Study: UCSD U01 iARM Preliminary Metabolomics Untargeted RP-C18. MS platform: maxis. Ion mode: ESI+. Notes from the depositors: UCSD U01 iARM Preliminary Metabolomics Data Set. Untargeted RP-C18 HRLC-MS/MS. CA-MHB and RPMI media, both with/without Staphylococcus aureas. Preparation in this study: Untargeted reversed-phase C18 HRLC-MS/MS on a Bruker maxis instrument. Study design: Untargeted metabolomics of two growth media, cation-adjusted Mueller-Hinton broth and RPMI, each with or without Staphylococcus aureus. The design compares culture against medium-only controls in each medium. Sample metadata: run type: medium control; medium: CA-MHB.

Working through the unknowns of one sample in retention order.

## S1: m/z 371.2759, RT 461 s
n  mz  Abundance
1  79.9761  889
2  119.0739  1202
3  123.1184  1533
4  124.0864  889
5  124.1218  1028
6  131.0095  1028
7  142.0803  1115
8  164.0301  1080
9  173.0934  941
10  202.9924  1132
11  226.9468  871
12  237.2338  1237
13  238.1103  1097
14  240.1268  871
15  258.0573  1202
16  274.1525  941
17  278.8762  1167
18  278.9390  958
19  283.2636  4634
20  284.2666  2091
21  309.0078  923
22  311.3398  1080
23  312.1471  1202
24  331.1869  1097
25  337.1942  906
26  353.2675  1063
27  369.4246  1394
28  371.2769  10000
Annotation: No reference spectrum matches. Formula: undetermined. Precursor loses H2O to 353.2675. Small ions: 123.1184 C9H15+.

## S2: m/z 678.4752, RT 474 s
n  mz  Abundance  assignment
1  89.0628  1891
2  89.0760  2542
3  95.0877  1085  C7H11+
4  121.0645  2279  C8H9O+
5  133.0849  7798  C6H13O3+
6  135.0786  1597
7  147.0798  2637  C10H11O+
8  149.0960  1705  C10H13O+
9  165.0948  1953
10  177.1174  2094
11  190.1212  1302
12  193.1161  1550
13  209.1142  1534
14  211.1388  1116
15  219.1157  1070  C17H15+
16  221.1427  1271
17  247.2047  9785  C17H27O+
18  248.2060  1830
19  265.1682  1085
20  291.2306  10000  C19H31O2+
21  335.2533  1520
22  337.1080  1225
23  447.2414  1054
24  467.2023  3333
25  652.4960  1132
26  661.4446  1876
27  662.4642  1116
28  678.4742  1938  C35H68NO11+ (precursor)
Annotation: Tentative composition C35H68NO11+. (p = 0.78)

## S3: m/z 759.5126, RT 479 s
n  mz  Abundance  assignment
1  58.9133  342
2  81.0740  317
3  95.0898  332
4  138.9183  327
5  153.1620  327
6  176.9926  402  C3H7NaO5P+
7  177.0292  332
8  195.0034  10000  C3H9NaO6P+
9  195.0481  288
10  196.0096  546
11  227.1028  307
12  231.1529  303
13  325.1090  283
14  370.2621  298
15  456.1558  323
16  475.2625  486
17  532.0540  293
18  535.2088  312
19  565.5182  1508
20  566.5183  997
21  566.6068  323
22  568.5146  323
23  587.5068  481
24  587.5462  312
25  587.5991  342
26  591.5281  481
27  606.5326  377
28  759.5119  1687  C39H77NaO10P+ (precursor)
Annotation: Tentative composition C39H77NaO10P+.

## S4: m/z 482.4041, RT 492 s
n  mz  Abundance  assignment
1  46.0034  957
2  66.9776  909
3  80.9515  1228
4  89.0610  2488
5  107.0718  1100  C4H11O3+
6  133.0865  10000
7  151.0755  973  C9H11O2+
8  177.1121  2839
9  178.1248  1053  C11H16NO+
10  187.1806  973
11  213.0350  1037
12  215.1409  909
13  218.9186  1053
14  223.0665  973
15  225.0461  1196
16  230.0963  925
17  233.0457  973
18  239.1488  2217  C10H23O6+
19  261.1289  957
20  281.0617  909
21  283.1748  3972  C12H27O7+ (loss of C13H29N)
22  297.0815  1260
23  299.0605  1786
24  304.0142  1005
25  304.0433  1021
26  304.8397  909
27  389.2620  1148
28  466.4192  1053
Annotation: Ion C25H56NO7+, likely [M+NH4]+ of C25H52O7; structure open. A better scan would help confirm this. (p = 0.78).
Chance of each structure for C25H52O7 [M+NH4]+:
0.09 CCCCCCCCCCCCCOCCOCCOCCOCCOCCOCCO
0.05 CCCCCCCCCCCC(C)OCCOCCOCCOCCOCCOCCO (in silico)
0.86 other

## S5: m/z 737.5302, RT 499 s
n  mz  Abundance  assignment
1  83.0866  403  C6H11+
2  95.0858  442  C7H11+
3  98.9877  430
4  109.1024  967  C8H13+
5  125.1324  1085  C9H17+
6  126.1387  374
7  137.1324  1096  C10H17+
8  140.0710  397
9  151.1507  738
10  155.0077  386
11  159.8839  414
12  181.1594  347
13  201.1867  408  C12H25O2+
14  267.2609  687
15  299.2584  961  C18H35O3+
16  299.3047  391
17  300.2581  419
18  326.1994  358
19  364.7059  352
20  447.2370  391
21  551.5209  425
22  565.5162  10000
23  566.3085  358
24  566.5195  3599
25  567.5253  1023
26  619.4270  430
27  735.4825  1532
28  735.6411  509
Annotation: Ion C39H78O10P+, likely [M+H]+ of C39H77O10P; structure open. (p = 0.75)

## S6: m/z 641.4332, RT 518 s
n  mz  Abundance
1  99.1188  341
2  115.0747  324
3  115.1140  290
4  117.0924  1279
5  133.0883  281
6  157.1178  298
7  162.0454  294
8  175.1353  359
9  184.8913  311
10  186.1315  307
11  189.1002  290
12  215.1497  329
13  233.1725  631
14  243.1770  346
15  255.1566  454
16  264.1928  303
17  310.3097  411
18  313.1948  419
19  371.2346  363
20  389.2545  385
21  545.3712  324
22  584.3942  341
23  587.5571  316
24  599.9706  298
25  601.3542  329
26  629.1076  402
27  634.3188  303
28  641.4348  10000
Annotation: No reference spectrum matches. Formula: undetermined. Small ions: 115.1140 C7H15O+, 99.1188 C7H15+.

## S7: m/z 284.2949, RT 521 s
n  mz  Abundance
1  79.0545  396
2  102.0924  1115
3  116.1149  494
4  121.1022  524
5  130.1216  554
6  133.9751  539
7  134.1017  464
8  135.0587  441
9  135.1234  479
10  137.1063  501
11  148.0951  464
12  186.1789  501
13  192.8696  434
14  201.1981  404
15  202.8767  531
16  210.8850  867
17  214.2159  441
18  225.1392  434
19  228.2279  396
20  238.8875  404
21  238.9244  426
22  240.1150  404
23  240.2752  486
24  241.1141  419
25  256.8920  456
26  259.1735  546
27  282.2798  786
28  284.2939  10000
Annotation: Tentative composition C18H38NO+.

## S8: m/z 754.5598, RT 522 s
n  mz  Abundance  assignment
1  95.0866  983  C7H11+
2  109.1038  740
3  111.1177  474  C8H15+
4  120.0742  324
5  123.1205  634
6  124.1221  320
7  189.0813  378
8  195.0029  2173
9  195.0345  421
10  200.8601  320
11  219.9319  397
12  225.2269  445
13  229.9278  315
14  267.2644  639
15  268.2693  654
16  299.2554  1505
17  300.2568  528
18  322.9517  320
19  327.2600  358
20  484.1884  320
21  548.2430  334
22  563.4982  735
23  564.5023  334
24  565.3544  368
25  565.5187  10000
26  566.5231  3975
27  567.5262  818
28  752.3740  320
Annotation: Tentative composition C39H81NO10P+. (p = 0.75)

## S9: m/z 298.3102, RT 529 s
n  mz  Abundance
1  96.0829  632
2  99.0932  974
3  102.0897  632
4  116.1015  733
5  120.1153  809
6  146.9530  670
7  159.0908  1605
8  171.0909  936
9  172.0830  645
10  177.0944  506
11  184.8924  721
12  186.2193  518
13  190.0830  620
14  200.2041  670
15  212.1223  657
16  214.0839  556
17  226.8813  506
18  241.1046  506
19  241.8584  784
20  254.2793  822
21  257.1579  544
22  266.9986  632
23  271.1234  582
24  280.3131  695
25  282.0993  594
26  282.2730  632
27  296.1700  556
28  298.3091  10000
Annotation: Tentative composition C19H40NO+. A better scan would help confirm this.

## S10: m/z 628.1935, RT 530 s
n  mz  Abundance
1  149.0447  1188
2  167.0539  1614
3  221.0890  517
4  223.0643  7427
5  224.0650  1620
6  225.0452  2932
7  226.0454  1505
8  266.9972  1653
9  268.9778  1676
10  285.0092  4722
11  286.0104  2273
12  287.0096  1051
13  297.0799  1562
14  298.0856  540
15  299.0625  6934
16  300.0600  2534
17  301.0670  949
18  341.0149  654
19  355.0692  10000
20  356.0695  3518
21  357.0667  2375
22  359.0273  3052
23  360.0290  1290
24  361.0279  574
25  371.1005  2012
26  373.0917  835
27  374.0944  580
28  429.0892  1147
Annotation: Reads as siloxane background ion. (p = 0.95)

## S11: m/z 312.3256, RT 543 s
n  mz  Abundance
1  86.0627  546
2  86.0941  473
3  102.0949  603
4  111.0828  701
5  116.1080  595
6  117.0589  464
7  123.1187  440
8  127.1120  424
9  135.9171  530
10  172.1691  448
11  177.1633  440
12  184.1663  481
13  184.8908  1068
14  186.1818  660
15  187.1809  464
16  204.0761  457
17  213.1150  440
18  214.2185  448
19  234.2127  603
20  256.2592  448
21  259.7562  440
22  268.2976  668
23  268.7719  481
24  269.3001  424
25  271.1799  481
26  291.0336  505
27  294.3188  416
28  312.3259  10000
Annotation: Tentative composition C20H42NO+. A better scan would help confirm this.

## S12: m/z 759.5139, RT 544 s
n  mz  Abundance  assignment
1  72.9555  304
2  81.0733  301
3  95.0870  254
4  96.0926  272
5  101.0619  257
6  115.0778  297
7  123.1172  341
8  137.1373  268
9  176.9899  562
10  195.0040  10000
11  196.0107  453
12  197.0077  384
13  225.2315  293
14  300.2861  290
15  318.0759  257
16  341.2588  279
17  351.2235  272
18  475.2396  485  C21H41NaO8P+
19  565.5172  1373
20  566.5239  489
21  567.5338  449
22  587.4936  424
23  607.5140  272
24  756.4951  518
25  756.9814  493
26  757.0493  275
27  757.5171  3445
28  759.5129  1920  C39H77NaO10P+ (precursor)
Annotation: Tentative composition C39H77NaO10P+.

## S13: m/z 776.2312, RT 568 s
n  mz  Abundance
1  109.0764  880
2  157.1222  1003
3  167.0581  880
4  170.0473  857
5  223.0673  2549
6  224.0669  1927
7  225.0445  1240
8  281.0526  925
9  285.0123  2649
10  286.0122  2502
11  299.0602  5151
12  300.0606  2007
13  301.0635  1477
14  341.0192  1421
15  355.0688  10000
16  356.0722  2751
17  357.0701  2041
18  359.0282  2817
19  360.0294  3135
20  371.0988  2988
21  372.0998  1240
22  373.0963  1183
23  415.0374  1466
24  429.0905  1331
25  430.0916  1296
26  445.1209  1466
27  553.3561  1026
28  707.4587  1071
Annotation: Reads as siloxane background ion. A better scan would help confirm this. (p = 0.91)

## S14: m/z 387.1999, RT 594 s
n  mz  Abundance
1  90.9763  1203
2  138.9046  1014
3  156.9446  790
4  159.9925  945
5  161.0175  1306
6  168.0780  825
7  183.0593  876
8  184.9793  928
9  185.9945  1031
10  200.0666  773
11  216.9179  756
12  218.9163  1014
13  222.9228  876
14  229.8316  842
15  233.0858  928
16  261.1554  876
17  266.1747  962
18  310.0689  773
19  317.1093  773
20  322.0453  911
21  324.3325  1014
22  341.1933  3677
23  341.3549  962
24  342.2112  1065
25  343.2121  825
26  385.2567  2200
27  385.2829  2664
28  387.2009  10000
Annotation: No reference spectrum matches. Formula: undetermined. Precursor loses CO2 to 343.2121, CH2O2 to 341.1933.

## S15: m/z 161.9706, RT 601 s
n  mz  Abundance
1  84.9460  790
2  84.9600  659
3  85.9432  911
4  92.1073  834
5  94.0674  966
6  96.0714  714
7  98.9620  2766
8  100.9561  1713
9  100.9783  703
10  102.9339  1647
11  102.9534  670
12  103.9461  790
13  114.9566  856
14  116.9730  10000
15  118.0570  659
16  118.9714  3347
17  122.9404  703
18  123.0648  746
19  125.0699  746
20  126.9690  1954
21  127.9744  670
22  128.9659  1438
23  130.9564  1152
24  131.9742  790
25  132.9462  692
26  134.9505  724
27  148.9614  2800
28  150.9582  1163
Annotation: Reads as inorganic or metal-containing ion. A better scan would help confirm this. (p = 0.73)

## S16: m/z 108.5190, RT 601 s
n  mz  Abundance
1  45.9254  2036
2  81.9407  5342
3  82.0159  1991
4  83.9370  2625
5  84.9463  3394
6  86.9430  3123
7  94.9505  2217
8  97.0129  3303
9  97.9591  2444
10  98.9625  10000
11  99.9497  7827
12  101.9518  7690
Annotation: Reads as inorganic or metal-containing ion. A better scan would help confirm this. (p = 0.76)
